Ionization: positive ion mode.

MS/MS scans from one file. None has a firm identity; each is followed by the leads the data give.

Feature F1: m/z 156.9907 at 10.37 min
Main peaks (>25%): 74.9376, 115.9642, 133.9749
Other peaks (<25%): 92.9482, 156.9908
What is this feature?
Reads as inorganic or metal-containing ion.

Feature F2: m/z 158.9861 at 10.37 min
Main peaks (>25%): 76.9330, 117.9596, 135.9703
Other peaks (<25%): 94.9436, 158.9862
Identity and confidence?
Reads as inorganic or metal-containing ion.

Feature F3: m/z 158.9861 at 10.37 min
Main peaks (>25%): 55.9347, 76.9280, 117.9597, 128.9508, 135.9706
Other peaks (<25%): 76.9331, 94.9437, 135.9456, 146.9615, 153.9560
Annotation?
Reads as inorganic or metal-containing ion.

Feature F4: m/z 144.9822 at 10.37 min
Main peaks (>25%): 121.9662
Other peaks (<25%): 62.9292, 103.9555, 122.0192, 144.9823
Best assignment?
Reads as inorganic or metal-containing ion.

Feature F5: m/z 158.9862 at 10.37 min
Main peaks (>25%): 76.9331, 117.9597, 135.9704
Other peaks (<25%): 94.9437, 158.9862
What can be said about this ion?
Reads as inorganic or metal-containing ion.

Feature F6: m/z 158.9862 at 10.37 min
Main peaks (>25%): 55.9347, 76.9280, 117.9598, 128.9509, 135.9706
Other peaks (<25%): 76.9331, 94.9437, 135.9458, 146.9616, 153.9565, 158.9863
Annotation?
Reads as inorganic or metal-containing ion.

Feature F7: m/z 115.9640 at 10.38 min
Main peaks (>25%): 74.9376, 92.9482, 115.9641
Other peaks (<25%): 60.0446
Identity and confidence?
Reads as inorganic or metal-containing ion. A better scan would help confirm this.

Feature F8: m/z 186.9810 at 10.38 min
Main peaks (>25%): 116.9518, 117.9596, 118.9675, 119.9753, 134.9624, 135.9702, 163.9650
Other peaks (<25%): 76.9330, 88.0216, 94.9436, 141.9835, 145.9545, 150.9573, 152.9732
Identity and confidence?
Reads as inorganic or metal-containing ion.

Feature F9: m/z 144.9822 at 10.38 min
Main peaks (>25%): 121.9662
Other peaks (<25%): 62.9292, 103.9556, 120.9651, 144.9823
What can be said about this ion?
Reads as inorganic or metal-containing ion.

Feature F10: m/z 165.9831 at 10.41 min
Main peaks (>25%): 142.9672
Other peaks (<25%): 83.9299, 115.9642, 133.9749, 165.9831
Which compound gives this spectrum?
Reads as inorganic or metal-containing ion.

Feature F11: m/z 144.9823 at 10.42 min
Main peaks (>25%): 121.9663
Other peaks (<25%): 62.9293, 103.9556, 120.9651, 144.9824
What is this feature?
Reads as inorganic or metal-containing ion.

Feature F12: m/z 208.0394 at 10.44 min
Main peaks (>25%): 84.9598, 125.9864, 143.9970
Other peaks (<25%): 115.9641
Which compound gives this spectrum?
Reads as inorganic or metal-containing ion.

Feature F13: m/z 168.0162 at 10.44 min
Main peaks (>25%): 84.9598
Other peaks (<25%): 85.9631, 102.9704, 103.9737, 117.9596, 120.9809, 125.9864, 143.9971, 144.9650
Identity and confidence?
Reads as inorganic or metal-containing ion.

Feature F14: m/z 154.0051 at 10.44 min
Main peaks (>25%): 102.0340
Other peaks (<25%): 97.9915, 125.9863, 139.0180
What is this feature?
Reads as inorganic or metal-containing ion. A better scan would help confirm this.

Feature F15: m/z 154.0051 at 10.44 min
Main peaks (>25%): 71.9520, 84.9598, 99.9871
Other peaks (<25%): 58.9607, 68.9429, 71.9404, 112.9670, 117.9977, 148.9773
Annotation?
Reads as inorganic or metal-containing ion.

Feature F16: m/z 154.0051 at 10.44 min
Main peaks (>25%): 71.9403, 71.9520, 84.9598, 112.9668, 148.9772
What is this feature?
Reads as inorganic or metal-containing ion.

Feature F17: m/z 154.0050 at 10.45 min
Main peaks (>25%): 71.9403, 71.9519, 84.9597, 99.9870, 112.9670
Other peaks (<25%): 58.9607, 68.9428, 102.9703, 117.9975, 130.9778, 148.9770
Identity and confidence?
Reads as inorganic or metal-containing ion.

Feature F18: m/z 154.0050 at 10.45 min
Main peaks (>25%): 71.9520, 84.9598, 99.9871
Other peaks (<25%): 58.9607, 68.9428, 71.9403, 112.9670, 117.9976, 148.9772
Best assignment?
Reads as inorganic or metal-containing ion.

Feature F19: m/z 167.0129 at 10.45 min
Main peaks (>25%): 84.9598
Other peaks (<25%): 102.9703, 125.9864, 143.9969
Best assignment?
Reads as inorganic or metal-containing ion.
